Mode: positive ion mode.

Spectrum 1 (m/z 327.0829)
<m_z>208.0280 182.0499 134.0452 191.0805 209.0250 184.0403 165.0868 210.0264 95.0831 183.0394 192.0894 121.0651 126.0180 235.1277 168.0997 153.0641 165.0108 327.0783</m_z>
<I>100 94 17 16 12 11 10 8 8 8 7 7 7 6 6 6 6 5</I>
C11H15N6O4S+; most likely C11H14N6O4S as [M+H]+. No structure assigned. Confidence 0.71. Eluted at 2.8 min.
Chance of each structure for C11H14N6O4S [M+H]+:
- CSc1nc(NC(=O)NC(C(=O)O)C(C)O)c2[nH]cnc2n1, p=50%
- other, p=50%
Peak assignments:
- m/z 235.1277 C10H15N6O+ (loss of CO3S)
- m/z 210.0264 C6H4N5O4+
- m/z 208.0280 C7H6N5OS+
- m/z 182.0499 C6H8N5S+
- m/z 165.0108 C7H5N2OS+
- m/z 126.0180 C5H4NO3+

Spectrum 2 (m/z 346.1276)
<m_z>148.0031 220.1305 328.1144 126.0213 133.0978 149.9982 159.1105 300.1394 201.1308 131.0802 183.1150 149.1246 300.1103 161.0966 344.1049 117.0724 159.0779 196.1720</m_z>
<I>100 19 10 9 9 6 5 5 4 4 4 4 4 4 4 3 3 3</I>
Best ion formula, uncertain: C13H25NNaO6S+. This ion alone may not settle the call. Eluted at 3.3 min.

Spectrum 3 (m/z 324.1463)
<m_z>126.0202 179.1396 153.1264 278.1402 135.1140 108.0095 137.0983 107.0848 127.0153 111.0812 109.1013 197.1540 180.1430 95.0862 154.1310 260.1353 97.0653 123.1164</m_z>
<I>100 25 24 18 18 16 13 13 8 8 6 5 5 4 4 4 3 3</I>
Best ion formula, uncertain: C13H26NO6S+. Likely class: Fatty Acyls. Confidence 0.53. Eluted at 3.4 min.
Peak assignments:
- m/z 278.1402 C12H24NO4S+ (loss of CH2O2)
- m/z 197.1540 C12H21O2+
- m/z 153.1264 C10H17O+
- m/z 126.0202 C2H8NO3S+
- m/z 111.0812 C7H11O+
- m/z 109.1013 C8H13+
- m/z 107.0848 C8H11+
- m/z 95.0862 C7H11+

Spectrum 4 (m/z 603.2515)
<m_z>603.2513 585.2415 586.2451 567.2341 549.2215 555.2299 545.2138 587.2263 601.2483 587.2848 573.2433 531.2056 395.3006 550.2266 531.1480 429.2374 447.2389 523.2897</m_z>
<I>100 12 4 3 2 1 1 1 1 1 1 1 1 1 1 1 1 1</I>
C30H39N2O11+; most likely C30H38N2O11 as [M+H]+. No structure assigned. This scan alone may not settle the call. Confidence 0.92. Eluted at 3.6 min.
Chance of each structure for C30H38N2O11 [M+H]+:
- COc1cc(C=CC(=O)NCCCCNC(=O)C=Cc2ccc(OC3OC(CO)C(O)C(O)C3O)c(OC)c2)ccc1O (in silico), p=14%
- other, p=86%
Peak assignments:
- m/z 587.2263 C29H35N2O11+ (loss of CH4)
- m/z 585.2415 C30H37N2O10+ (loss of H2O)
- m/z 573.2433 C29H37N2O10+ (loss of CH2O)
- m/z 567.2341 C30H35N2O9+ (loss of 2 H2O)
- m/z 555.2299 C29H35N2O9+ (loss of CH4O2)
- m/z 549.2215 C30H33N2O8+ (loss of 3 H2O)
- m/z 545.2138 C27H33N2O10+ (loss of C3H6O)
- m/z 447.2389 C25H35O7+
- m/z 429.2374 C24H33N2O5+

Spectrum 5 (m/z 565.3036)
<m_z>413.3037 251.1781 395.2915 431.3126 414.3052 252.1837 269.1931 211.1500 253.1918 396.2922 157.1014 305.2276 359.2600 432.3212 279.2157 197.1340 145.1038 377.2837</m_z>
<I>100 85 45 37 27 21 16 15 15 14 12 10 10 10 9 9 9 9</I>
C27H49O10S+; most likely C27H48O10S as [M+H]+. No structure assigned. Likely class: Steroids and steroid derivatives. Confidence 0.87. Eluted at 3.6 min.
Peak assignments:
- m/z 413.3037 C24H45O3S+
- m/z 377.2837 C24H41OS+
- m/z 359.2600 C20H39O3S+
- m/z 269.1931 C16H29OS+
- m/z 251.1781 C19H23+
- m/z 211.1500 C13H23S+
- m/z 157.1014 C12H13+
- m/z 145.1038 C8H17S+

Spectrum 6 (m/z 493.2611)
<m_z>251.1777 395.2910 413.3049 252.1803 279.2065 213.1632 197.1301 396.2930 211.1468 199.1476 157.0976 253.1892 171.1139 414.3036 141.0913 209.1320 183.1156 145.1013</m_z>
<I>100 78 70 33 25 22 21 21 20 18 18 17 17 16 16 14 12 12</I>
Best ion formula, uncertain: C27H41O6S+. Likely class: Steroids and steroid derivatives. Confidence 0.76. Eluted at 3.7 min.
Peak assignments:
- m/z 413.3049 C27H41O3+ (loss of SO3)
- m/z 395.2910 C27H39O2+ (loss of H2O4S)
- m/z 251.1777 C19H23+
- m/z 213.1632 C16H21+
- m/z 211.1468 C16H19+
- m/z 209.1320 C16H17+
- m/z 199.1476 C15H19+
- m/z 183.1156 C14H15+
- m/z 145.1013 C11H13+
- m/z 141.0913 C8H13O2+

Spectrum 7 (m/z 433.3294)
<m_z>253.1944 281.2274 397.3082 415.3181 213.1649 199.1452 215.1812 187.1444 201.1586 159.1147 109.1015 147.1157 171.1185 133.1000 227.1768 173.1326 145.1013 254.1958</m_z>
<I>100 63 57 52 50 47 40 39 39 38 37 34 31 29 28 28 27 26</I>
Composition C27H45O4+; not identified further. This scan alone may not settle the call. Much of the strong signal is not assigned to this ion. Eluted at 3.9 min.

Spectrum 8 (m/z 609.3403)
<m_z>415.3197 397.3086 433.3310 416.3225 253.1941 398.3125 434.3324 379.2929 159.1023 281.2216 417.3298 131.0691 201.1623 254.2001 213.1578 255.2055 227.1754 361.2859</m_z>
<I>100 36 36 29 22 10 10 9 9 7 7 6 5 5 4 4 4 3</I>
Best ion formula, uncertain: C40H46N2NaO2+. This ion alone may not settle the call. Eluted at 4.1 min.

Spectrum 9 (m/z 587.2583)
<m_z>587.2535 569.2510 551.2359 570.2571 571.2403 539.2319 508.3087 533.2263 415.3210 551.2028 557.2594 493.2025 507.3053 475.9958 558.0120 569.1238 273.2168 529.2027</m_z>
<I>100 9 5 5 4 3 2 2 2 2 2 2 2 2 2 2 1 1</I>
Neutral losses: H2O to 569.2510, 2 H2O to 551.2359, 3 H2O to 533.2263, SO3 to 507.3053. Eluted at 4.2 min.

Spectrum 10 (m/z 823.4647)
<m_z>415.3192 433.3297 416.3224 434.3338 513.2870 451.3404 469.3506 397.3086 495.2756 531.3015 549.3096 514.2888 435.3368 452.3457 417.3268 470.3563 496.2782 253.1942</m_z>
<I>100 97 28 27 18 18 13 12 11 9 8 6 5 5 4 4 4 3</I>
Best ion formula, uncertain: C46H72KO10+. This ion alone may not settle the call. Confidence 0.51. Eluted at 4.4 min.
Peak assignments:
- m/z 549.3096 C30H45O9+
- m/z 513.2870 C30H41O7+
- m/z 469.3506 C27H49O6+
- m/z 451.3404 C27H47O5+
- m/z 433.3297 C27H45O4+
- m/z 415.3192 C27H43O3+

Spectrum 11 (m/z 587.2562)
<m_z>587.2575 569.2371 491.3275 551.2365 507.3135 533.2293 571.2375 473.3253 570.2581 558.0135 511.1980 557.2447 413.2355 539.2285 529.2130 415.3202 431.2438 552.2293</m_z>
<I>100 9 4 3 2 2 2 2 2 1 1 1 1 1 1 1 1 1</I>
Neutral losses: CH2O to 557.2447, 2 H2O to 551.2365, 3 H2O to 533.2293. Eluted at 4.4 min.

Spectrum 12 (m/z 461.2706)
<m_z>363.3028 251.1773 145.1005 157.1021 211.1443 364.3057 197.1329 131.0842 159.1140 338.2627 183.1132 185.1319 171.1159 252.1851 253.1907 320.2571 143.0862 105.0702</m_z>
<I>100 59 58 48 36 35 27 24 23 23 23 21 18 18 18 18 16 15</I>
Best ion formula, uncertain: C27H41O4S+. This ion alone may not settle the call. Confidence 0.57. Eluted at 4.5 min.
Peak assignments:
- m/z 363.3028 C27H39+ (loss of H2O4S)
- m/z 251.1773 C19H23+
- m/z 197.1329 C15H17+
- m/z 185.1319 C14H17+
- m/z 171.1159 C13H15+
- m/z 157.1021 C12H13+
- m/z 145.1005 C11H13+
- m/z 143.0862 C11H11+
- m/z 131.0842 C10H11+
- m/z 105.0702 C8H9+

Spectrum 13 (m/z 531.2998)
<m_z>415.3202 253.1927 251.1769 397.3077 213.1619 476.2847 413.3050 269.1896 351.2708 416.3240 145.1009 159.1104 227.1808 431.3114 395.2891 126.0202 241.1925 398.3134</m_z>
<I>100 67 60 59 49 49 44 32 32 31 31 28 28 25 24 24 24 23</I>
Best ion formula, uncertain: C27H47O8S+. Likely class: Steroids and steroid derivatives. Confidence 0.57. Eluted at 4.5 min.
Peak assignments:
- m/z 431.3114 C27H43O4+ (loss of H4O4S)
- m/z 415.3202 C24H47O3S+
- m/z 413.3050 C24H45O3S+
- m/z 269.1896 C19H25O+
- m/z 253.1927 C19H25+
- m/z 251.1769 C19H23+
- m/z 241.1925 C18H25+
- m/z 213.1619 C16H21+
- m/z 145.1009 C11H13+

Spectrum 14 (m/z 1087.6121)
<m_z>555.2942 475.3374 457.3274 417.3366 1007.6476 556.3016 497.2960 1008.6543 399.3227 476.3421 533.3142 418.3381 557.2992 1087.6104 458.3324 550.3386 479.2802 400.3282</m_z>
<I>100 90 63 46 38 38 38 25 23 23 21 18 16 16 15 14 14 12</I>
Composition C54H96NaO16S2+; not identified further. Likely class: Steroids and steroid derivatives. Confidence 0.97. Eluted at 4.8 min.
Peak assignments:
- m/z 1087.6104 C54H96NaO16S2+ (precursor)
- m/z 1007.6476 C54H96NaO13S+ (loss of SO3)

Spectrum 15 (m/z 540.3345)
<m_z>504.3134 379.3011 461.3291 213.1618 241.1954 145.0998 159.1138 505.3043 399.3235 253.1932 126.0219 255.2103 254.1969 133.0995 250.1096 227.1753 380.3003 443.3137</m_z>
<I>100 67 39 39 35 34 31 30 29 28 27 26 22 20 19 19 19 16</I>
Tentatively CC(CCCC(C)C1CCC2C3C(O)CC4CC(O)CCC4(C)C3CC(O)C12C)C(=O)NCCS(=O)(=O)O or a related isomer (C29H51NO7S, [M+H-H2O]+). Likely class: Steroids and steroid derivatives. Confidence 0.50. Eluted at 4.9 min.
Chance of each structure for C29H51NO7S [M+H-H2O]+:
- CC(CCCC(C)C1CCC2C3C(O)CC4CC(O)CCC4(C)C3CC(O)C12C)C(=O)NCCS(=O)(=O)O, p=30%
- CC(CCCC(C)C1CCC2C3C(O)CC4CC(O)CC(O)C4(C)C3CCC12C)C(=O)NCCS(=O)(=O)O, p=3%
- other, p=67%
Peak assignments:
- m/z 504.3134 C29H46NO4S+ (loss of 2 H2O)
- m/z 443.3137 C28H43O4+ (loss of CH7NO2S)
- m/z 399.3235 C27H43O2+
- m/z 255.2103 C19H27+
- m/z 253.1932 C19H25+
- m/z 250.1096 C10H20NO4S+
- m/z 241.1954 C18H25+
- m/z 213.1618 C16H21+
- m/z 145.0998 C11H13+
- m/z 133.0995 C10H13+
- m/z 126.0219 C2H8NO3S+

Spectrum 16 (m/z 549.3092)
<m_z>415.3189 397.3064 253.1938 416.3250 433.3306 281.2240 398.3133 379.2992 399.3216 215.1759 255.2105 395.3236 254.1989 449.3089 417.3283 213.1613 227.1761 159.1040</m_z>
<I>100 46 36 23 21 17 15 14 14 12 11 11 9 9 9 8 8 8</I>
Composition C27H49O9S+; not identified further. This scan alone may not settle the call. Much of the strong signal is not assigned to this ion. Eluted at 4.9 min.

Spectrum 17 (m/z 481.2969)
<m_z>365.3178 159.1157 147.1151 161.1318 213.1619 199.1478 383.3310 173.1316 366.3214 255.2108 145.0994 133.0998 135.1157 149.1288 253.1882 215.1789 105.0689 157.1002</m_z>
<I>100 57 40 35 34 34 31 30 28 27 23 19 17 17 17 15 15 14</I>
C27H45O5S+; most likely C27H48O7S as [M+H-2H2O]+. No structure assigned. Likely class: Steroids and steroid derivatives. Confidence 0.80. Eluted at 5.0 min.
Peak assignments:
- m/z 383.3310 C27H43O+ (loss of H2O4S)
- m/z 255.2108 C19H27+
- m/z 215.1789 C16H23+
- m/z 213.1619 C16H21+
- m/z 199.1478 C15H19+
- m/z 173.1316 C13H17+
- m/z 161.1318 C12H17+
- m/z 159.1157 C12H15+
- m/z 157.1002 C12H13+
- m/z 147.1151 C11H15+
- m/z 145.0994 C11H13+
- m/z 135.1157 C10H15+
- m/z 133.0998 C10H13+
- m/z 105.0689 C8H9+

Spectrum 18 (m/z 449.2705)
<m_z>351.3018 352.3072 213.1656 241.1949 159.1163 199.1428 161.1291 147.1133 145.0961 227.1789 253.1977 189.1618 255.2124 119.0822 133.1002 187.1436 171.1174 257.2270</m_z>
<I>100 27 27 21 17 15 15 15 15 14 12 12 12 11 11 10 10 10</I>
Best ion formula, uncertain: C26H41O4S+. Confidence 0.50. Eluted at 5.1 min.
Peak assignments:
- m/z 351.3018 C26H39+ (loss of H2O4S)
- m/z 253.1977 C16H29S+
- m/z 241.1949 C18H25+
- m/z 227.1789 C17H23+
- m/z 213.1656 C13H25S+
- m/z 189.1618 C14H21+
- m/z 171.1174 C13H15+
- m/z 159.1163 C12H15+
- m/z 133.1002 C10H13+

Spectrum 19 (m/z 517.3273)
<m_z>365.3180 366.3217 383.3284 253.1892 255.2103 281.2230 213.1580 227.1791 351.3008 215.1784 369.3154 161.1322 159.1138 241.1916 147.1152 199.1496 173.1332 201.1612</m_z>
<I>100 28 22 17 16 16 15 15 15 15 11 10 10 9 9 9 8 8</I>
C27H50O7P+; most likely C27H49O7P as [M+H]+. No structure assigned. Likely class: Steroids and steroid derivatives. Confidence 0.73. Eluted at 5.2 min.
Peak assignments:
- m/z 369.3154 C26H41O+
- m/z 365.3180 C20H46O3P+
- m/z 281.2230 C14H34O3P+
- m/z 255.2103 C19H27+
- m/z 227.1791 C17H23+
- m/z 215.1784 C16H23+
- m/z 199.1496 C15H19+
- m/z 173.1332 C13H17+
- m/z 161.1322 C12H17+
- m/z 147.1152 C11H15+

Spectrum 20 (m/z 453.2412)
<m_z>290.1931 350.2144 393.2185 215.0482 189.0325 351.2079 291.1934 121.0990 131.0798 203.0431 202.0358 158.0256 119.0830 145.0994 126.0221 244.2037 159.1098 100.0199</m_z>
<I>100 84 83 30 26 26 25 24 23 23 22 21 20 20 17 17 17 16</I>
Best ion formula, uncertain: C26H38KO4+. This ion alone may not settle the call. Much of the strong signal is not assigned to this ion. Eluted at 5.2 min.

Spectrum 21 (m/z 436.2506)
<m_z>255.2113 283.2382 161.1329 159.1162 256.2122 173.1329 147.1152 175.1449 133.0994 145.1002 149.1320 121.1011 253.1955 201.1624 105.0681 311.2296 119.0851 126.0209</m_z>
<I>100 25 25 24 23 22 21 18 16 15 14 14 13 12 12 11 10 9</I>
Small ions: 173.1329 C13H17+, 161.1329 C12H17+, 121.1011 C9H13+. Eluted at 5.3 min.

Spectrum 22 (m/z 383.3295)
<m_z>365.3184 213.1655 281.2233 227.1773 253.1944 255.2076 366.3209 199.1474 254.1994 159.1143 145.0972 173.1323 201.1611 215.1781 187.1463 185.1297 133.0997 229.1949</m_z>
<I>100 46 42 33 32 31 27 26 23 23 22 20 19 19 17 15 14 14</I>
C27H43O+; most likely C27H46O3 as [M+H-2H2O]+. No structure assigned. Likely class: Steroids and steroid derivatives. Confidence 0.78. Eluted at 5.3 min.
Chance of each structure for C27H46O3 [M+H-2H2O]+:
- CC(C)=CCCC(C)C1CCC2C3C(O)CC4CC(O)CCC4(C)C3CC(O)C12C, p=11%
- other, p=89%
Peak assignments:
- m/z 365.3184 C27H41+ (loss of H2O)
- m/z 281.2233 C21H29+
- m/z 253.1944 C19H25+
- m/z 229.1949 C17H25+
- m/z 227.1773 C17H23+
- m/z 215.1781 C16H23+
- m/z 213.1655 C16H21+
- m/z 199.1474 C15H19+
- m/z 187.1463 C14H19+
- m/z 173.1323 C13H17+
- m/z 133.0997 C10H13+

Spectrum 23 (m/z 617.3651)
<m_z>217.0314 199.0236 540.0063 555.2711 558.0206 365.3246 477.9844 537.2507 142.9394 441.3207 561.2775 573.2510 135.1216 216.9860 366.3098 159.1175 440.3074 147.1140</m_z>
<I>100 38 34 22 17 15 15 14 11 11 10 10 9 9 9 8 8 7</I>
Best ion formula, uncertain: C33H54NaO9+. Confidence 0.53. Eluted at 5.4 min.
Peak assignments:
- m/z 217.0314 C6H10NaO7+
- m/z 199.0236 C8H7O6+
- m/z 159.1175 C12H15+

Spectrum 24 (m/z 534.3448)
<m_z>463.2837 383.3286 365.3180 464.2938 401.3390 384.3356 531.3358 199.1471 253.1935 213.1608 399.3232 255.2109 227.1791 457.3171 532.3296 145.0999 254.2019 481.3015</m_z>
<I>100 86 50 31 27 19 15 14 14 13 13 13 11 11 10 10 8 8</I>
Best ion formula, uncertain: C27H52NO7S+. Eluted at 5.4 min.

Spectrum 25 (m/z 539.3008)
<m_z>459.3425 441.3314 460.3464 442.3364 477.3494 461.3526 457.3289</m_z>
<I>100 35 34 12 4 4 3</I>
C27H48NaO7S+; most likely C27H48O7S as [M+Na]+. No structure assigned. Likely class: Steroids and steroid derivatives. This scan alone may not settle the call. Confidence 0.91. Eluted at 5.4 min.
Chance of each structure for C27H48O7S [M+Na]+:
- CC(CO)CCCC(C)C1CCC2C3C(O)CC4C(O)C(OS(=O)(=O)O)CCC4(C)C3CCC12C, p=6%
- CC(C)C(CCC(C)C1CC(O)C2C3CC(O)C4CC(O)CCC4(C)C3CCC12C)OS(=O)(=O)O, p=6%
- other, p=88%
Peak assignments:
- m/z 459.3425 C27H48NaO4+ (loss of SO3)
- m/z 441.3314 C27H46NaO3+ (loss of H2O4S)

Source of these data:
Source given for the study: animalia
Acquired on: maXis
Preparation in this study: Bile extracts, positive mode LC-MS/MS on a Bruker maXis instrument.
Method: positive mode LC-MS/MS, maXis
Material: bile
Study: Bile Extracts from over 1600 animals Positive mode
Tags: Bile Acids, Animals, Bile Salts
